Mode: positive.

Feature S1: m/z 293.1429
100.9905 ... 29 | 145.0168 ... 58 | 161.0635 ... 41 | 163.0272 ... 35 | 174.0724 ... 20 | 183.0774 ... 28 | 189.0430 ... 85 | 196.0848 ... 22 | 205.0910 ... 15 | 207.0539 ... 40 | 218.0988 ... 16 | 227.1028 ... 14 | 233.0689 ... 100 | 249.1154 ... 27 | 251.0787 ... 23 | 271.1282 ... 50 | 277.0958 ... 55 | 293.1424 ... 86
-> Probably not a sample metabolite as such: calcium adduct ion, CaC15H25O3+. Retention time: 3.5 min.

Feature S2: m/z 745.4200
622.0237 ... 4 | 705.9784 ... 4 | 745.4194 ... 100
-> Best ion formula, uncertain: C32H66NaO17+. This scan alone may not settle the call. Retention time: 3.8 min.

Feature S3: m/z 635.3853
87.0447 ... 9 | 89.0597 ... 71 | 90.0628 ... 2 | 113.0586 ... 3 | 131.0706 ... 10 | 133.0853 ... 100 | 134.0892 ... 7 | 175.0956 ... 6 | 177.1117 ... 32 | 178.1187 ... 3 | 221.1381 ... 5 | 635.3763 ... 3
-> Likely HO-PEG14-OH, OCCOCCOCCOCCOCCOCCOCCOCCOCCOCCOCCOCCOCCOCCO (C28H58O15, [M+H]+). Retention time: 3.7 min.
Peak assignments: m/z 87.0447 C4H7O2+; m/z 89.0597 C4H9O2+ (*CCOCCO); m/z 131.0706 C6H11O3+; m/z 133.0853 C6H13O3+ (*CCOCCOCCO); m/z 175.0956 C8H15O4+; m/z 177.1117 C8H17O4+ (*CCOCCOCCOCCO); m/z 221.1381 C10H21O5+ (*CCOCCOCCOCCOCCO); m/z 635.3763 C28H59O15+ precursor
Ranked candidates for C28H58O15 [M+H]+: HO-PEG14-OH, OCCOCCOCCOCCOCCOCCOCCOCCOCCOCCOCCOCCOCCOCCO 82%; something else 18%

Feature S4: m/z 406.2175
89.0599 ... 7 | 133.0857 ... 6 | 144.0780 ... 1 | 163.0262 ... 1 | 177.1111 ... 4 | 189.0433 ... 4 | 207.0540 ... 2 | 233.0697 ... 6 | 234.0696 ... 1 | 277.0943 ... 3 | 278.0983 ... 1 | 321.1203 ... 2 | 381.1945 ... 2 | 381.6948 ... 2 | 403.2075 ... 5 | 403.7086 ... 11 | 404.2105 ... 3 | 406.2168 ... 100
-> Low-mass fragments fit 133.0857 C6H13O3+, 89.0599 C4H9O2+. Often a marker: 133.0857 (polyethylene glycol unit), 89.0599 (polyethylene glycol unit); isomers are possible. No confident formula. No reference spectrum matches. Retention time: 3.8 min.

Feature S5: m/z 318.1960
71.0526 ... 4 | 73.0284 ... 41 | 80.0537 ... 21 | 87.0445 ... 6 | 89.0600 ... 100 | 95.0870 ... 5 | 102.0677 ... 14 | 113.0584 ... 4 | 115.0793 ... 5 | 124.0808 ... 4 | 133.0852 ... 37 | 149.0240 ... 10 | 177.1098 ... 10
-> Low-mass fragments fit 89.0600 C4H9O2+, 87.0445 C4H7O2+, 73.0284 C3H5O2+. Often a marker: 89.0600 (polyethylene glycol unit); isomers are possible. No confident formula. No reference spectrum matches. Retention time: 3.7 min.

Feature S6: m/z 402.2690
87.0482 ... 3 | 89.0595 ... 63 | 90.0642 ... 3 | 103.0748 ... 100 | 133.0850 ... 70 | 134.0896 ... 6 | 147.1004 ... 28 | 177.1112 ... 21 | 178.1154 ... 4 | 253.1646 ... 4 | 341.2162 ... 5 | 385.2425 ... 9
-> Likely COCCOCCOCCOCCOCCOCCOCCOCCO (C17H36O9, [M+NH4]+). Retention time: 3.4 min.
Peak assignments: m/z 89.0595 C4H9O2+; m/z 103.0748 C5H11O2+ (*CCOCCOC); m/z 133.0850 C6H13O3+; m/z 147.1004 C7H15O3+ (*CCOCCOCCOC); m/z 177.1112 C8H17O4+; m/z 253.1646 C11H25O6+; m/z 341.2162 C15H33O8+ loss of C2H7NO; m/z 385.2425 C17H37O9+ loss of NH3
Ranked candidates for C17H36O9 [M+NH4]+: COCCOCCOCCOCCOCCOCCOCCOCCO 77%; something else 23%

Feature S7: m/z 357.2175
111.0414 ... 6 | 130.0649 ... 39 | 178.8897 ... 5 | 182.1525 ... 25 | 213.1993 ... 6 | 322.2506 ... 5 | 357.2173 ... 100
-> Best ion formula, uncertain: C21H29N2O3+. Retention time: 3.3 min.

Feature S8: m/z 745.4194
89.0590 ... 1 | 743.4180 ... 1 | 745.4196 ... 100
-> The ion is C32H66NaO17+. This ion alone may not settle the call. Retention time: 3.8 min.

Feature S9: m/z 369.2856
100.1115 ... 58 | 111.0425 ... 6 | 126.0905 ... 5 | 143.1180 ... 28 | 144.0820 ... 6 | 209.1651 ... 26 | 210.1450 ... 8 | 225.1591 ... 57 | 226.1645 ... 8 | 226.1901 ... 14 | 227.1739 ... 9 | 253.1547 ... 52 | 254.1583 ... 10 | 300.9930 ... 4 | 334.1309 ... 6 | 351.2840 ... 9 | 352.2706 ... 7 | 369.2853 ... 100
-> Low-mass fragments fit 143.1180 C7H15N2O+, 100.1115 C6H14N+. Ranked ion formulas (unconfirmed): C19H37N4O3+ (54% of fragment height). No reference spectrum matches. Retention time: 3.5 min.

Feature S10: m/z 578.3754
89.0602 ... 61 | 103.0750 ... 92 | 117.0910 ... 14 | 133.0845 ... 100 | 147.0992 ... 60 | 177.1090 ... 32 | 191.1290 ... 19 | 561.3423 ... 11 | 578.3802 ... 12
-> The ion is C25H56NO13+. This scan alone may not settle the call. Retention time: 3.8 min.

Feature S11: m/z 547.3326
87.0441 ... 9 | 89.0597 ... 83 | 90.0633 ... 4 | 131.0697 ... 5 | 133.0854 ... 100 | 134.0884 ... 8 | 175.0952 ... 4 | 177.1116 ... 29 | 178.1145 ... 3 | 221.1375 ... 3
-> Likely dodecaethylene glycol, OCCOCCOCCOCCOCCOCCOCCOCCOCCOCCOCCOCCO (C24H50O13, [M+H]+). Class: Organooxygen compounds. Retention time: 3.5 min.
Peak assignments: m/z 87.0441 C4H7O2+; m/z 89.0597 C4H9O2+ (*CCOCCO); m/z 131.0697 C6H11O3+; m/z 133.0854 C6H13O3+ (*CCOCCOCCO); m/z 177.1116 C8H17O4+ (*CCOCCOCCOCCO)
Ranked candidates for C24H50O13 [M+H]+: dodecaethylene glycol, OCCOCCOCCOCCOCCOCCOCCOCCOCCOCCOCCOCCO 83%; something else 17%

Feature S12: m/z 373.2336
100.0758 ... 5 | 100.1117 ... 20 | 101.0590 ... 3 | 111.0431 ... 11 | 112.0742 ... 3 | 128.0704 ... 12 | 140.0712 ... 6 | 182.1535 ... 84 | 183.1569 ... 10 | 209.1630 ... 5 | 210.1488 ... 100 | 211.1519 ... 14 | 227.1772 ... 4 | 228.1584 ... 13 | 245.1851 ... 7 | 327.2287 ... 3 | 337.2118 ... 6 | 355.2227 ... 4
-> Likely O=C(O)CCCCC(=O)NCCCCCCNC(=O)CCCCC(=O)O (C18H32N2O6, [M+H]+). Retention time: 3.4 min.
Peak assignments: m/z 100.0758 C5H10NO+; m/z 100.1117 C6H14N+; m/z 111.0431 C6H7O2+; m/z 128.0704 C6H10NO2+; m/z 140.0712 C7H10NO2+; m/z 182.1535 C11H20NO+; m/z 210.1488 C12H20NO2+; m/z 228.1584 C12H22NO3+ (*CCCCCCNC(=O)CCCCC(=O)O); m/z 245.1851 C12H25N2O3+ (*NCCCCCCNC(=O)CCCCC(=O)O); m/z 337.2118 C18H29N2O4+ loss of 2 H2O
Ranked candidates for C18H32N2O6 [M+H]+: O=C(O)CCCCC(=O)NCCCCCCNC(=O)CCCCC(=O)O 78%; something else 22%

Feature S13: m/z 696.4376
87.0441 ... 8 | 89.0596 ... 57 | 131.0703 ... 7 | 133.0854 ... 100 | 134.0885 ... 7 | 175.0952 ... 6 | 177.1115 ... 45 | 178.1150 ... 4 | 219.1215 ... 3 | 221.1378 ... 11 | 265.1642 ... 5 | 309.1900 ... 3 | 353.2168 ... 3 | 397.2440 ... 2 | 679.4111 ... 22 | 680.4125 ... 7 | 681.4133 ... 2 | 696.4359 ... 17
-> Likely HO-PEG15-OH, OCCOCCOCCOCCOCCOCCOCCOCCOCCOCCOCCOCCOCCOCCOCCO (C30H62O16, [M+NH4]+). Retention time: 3.7 min.
Peak assignments: m/z 87.0441 C4H7O2+; m/z 89.0596 C4H9O2+ (*CCOCCO); m/z 131.0703 C6H11O3+; m/z 133.0854 C6H13O3+ (*CCOCCOCCO); m/z 175.0952 C8H15O4+; m/z 177.1115 C8H17O4+ (*CCOCCOCCOCCO); m/z 221.1378 C10H21O5+ (*CCOCCOCCOCCOCCO); m/z 265.1642 C12H25O6+ (*CCOCCOCCOCCOCCOCCO); m/z 679.4111 C30H63O16+ loss of NH3; m/z 696.4359 C30H66NO16+ precursor
Ranked candidates for C30H62O16 [M+NH4]+: HO-PEG15-OH, OCCOCCOCCOCCOCCOCCOCCOCCOCCOCCOCCOCCOCCOCCOCCO 76%; something else 24%

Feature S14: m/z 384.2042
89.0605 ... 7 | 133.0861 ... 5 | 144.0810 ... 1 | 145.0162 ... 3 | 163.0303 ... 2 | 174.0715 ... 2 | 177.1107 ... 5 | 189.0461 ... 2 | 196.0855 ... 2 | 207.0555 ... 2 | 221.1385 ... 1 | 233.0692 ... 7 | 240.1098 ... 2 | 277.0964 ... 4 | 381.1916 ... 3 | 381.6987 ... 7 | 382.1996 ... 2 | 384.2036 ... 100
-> Low-mass fragments fit 144.0810 C10H10N+, 133.0861 C6H13O3+. Often a marker: 133.0861 (polyethylene glycol unit); isomers are possible. No confident formula. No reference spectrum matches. Retention time: 3.8 min.

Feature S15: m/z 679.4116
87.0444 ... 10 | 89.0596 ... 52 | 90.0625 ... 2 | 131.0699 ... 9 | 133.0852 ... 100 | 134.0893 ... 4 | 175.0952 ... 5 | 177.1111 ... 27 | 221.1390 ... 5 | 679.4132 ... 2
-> Tentatively HO-PEG15-OH, OCCOCCOCCOCCOCCOCCOCCOCCOCCOCCOCCOCCOCCOCCOCCO (C30H62O16, [M+H]+). Retention time: 3.7 min.
Peak assignments: m/z 87.0444 C4H7O2+; m/z 89.0596 C4H9O2+; m/z 131.0699 C6H11O3+; m/z 133.0852 C6H13O3+; m/z 177.1111 C8H17O4+; m/z 679.4132 C30H63O16+ precursor
Ranked candidates for C30H62O16 [M+H]+: HO-PEG15-OH, OCCOCCOCCOCCOCCOCCOCCOCCOCCOCCOCCOCCOCCOCCOCCO 69%; something else 31%

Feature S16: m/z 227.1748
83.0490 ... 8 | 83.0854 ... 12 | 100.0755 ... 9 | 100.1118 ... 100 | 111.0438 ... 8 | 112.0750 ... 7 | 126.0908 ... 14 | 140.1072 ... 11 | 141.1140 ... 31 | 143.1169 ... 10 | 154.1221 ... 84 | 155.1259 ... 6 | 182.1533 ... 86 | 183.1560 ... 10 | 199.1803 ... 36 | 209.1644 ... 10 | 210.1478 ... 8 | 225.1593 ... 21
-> Tentatively 1,8-diazacyclotetradecane-2,7-dione, O=C1CCCCC(=O)NCCCCCCN1 (C12H22N2O2, [M+H]+). Retention time: 3.6 min.
Peak assignments: m/z 83.0490 C5H7O+; m/z 83.0854 C6H11+; m/z 100.0755 C5H10NO+; m/z 100.1118 C6H14N+; m/z 111.0438 C6H7O2+; m/z 112.0750 C6H10NO+; m/z 126.0908 C7H12NO+; m/z 140.1072 C8H14NO+ loss of C4H9NO; m/z 154.1221 C9H16NO+ loss of C3H7NO; m/z 182.1533 C11H20NO+ loss of CH3NO; m/z 199.1803 C11H23N2O+ loss of CO; m/z 209.1644 C12H21N2O+ loss of H2O; m/z 210.1478 C12H20NO2+ loss of NH3
Ranked candidates for C12H22N2O2 [M+H]+: 1,8-diazacyclotetradecane-2,7-dione, O=C1CCCCC(=O)NCCCCCCN1 58%; something else 42%

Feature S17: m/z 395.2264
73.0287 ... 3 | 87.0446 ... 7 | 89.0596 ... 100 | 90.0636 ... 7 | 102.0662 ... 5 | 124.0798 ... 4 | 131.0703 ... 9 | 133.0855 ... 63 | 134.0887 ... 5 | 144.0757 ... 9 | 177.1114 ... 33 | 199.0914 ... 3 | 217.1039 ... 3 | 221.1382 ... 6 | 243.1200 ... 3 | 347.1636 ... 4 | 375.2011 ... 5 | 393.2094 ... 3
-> Probably not a sample metabolite as such: magnesium adduct ion, MgC18H33N3O5+. Retention time: 3.8 min.

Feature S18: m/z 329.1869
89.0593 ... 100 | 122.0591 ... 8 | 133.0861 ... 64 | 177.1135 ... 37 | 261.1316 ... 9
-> Low-mass fragments fit 133.0861 C6H13O3+, 89.0593 C4H9O2+. Often a marker: 133.0861 (polyethylene glycol unit), 89.0593 (polyethylene glycol unit); isomers are possible. No confident formula. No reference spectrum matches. Retention time: 3.7 min.

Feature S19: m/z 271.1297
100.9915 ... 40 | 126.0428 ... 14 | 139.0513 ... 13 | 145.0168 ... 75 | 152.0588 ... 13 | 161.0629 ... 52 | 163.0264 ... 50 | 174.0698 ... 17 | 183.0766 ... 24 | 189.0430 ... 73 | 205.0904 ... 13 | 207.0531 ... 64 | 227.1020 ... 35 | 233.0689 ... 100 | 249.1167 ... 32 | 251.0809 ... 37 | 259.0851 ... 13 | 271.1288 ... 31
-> Probably not a sample metabolite as such: calcium adduct ion, CaC9H24N2O3Na+. Retention time: 3.4 min.

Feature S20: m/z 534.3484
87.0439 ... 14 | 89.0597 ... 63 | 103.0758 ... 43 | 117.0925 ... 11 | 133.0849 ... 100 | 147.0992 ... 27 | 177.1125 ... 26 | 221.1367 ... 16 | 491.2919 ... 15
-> Likely COCCOCCOCCOCCOCCOCCOCCOCCOCCOCCOCCO (C23H48O12, [M+NH4]+). Retention time: 3.7 min.
Peak assignments: m/z 87.0439 C4H7O2+; m/z 89.0597 C4H9O2+; m/z 103.0758 C5H11O2+ (*CCOCCOC); m/z 133.0849 C6H13O3+; m/z 177.1125 C8H17O4+
Ranked candidates for C23H48O12 [M+NH4]+: COCCOCCOCCOCCOCCOCCOCCOCCOCCOCCOCCO 76%; something else 24%

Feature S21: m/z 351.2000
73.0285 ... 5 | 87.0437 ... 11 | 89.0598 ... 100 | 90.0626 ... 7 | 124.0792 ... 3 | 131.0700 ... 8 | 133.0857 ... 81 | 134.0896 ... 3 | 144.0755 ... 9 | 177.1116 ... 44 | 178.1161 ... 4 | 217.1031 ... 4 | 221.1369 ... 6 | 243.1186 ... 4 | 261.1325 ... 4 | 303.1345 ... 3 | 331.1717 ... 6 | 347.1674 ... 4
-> Low-mass fragments fit 133.0857 C6H13O3+, 131.0700 C6H11O3+, 89.0598 C4H9O2+, 87.0437 C4H7O2+. Often a marker: 133.0857 (polyethylene glycol unit), 89.0598 (polyethylene glycol unit); isomers are possible. No confident formula. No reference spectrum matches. Retention time: 3.7 min.

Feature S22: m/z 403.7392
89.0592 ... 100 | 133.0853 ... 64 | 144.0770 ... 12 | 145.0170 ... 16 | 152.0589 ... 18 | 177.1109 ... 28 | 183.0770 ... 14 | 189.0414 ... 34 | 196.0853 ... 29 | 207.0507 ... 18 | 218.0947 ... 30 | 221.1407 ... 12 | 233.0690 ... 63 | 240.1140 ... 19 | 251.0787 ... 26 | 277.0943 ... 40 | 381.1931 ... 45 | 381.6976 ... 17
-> Low-mass fragments fit 133.0853 C6H13O3+, 89.0592 C4H9O2+. Often a marker: 133.0853 (polyethylene glycol unit), 89.0592 (polyethylene glycol unit); isomers are possible. No confident formula. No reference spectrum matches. Retention time: 3.8 min.

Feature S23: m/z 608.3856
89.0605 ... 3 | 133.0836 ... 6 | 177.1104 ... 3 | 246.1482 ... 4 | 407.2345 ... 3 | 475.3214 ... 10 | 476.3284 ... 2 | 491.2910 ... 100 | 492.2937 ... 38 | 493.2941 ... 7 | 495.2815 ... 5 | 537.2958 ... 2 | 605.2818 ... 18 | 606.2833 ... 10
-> The ion is C26H58NO14+. This scan alone may not settle the call. Retention time: 3.6 min.

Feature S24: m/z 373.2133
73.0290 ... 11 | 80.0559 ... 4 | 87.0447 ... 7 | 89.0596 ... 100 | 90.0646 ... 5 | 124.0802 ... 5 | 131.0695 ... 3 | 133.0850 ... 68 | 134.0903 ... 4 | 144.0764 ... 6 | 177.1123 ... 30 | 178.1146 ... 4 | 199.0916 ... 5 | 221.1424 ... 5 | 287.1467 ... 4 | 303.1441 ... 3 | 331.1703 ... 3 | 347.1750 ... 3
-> Probably not a sample metabolite as such: magnesium adduct ion, MgC17H35NO4S+. Retention time: 3.8 min.

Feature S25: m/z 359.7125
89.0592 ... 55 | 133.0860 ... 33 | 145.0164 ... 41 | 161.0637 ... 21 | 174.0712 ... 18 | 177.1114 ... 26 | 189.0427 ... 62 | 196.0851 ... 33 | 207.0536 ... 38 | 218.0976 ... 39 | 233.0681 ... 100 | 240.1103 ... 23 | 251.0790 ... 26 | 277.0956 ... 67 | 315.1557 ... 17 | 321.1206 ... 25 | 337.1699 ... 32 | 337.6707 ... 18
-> Low-mass fragments fit 133.0860 C6H13O3+, 89.0592 C4H9O2+. Often a marker: 133.0860 (polyethylene glycol unit), 89.0592 (polyethylene glycol unit); isomers are possible. No confident formula. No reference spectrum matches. Retention time: 3.7 min.

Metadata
Source given for the study: Marine Sediment
Instrument: impact
Sample: material: marine reef sediment; method: C18 RP-UHPLC, positive mode, Bruker maXis Impact; extract: 50% methanol
Data set: SEED Sediment Samples Dec 2018
Keywords: Marine Sediment, Reef, Soil
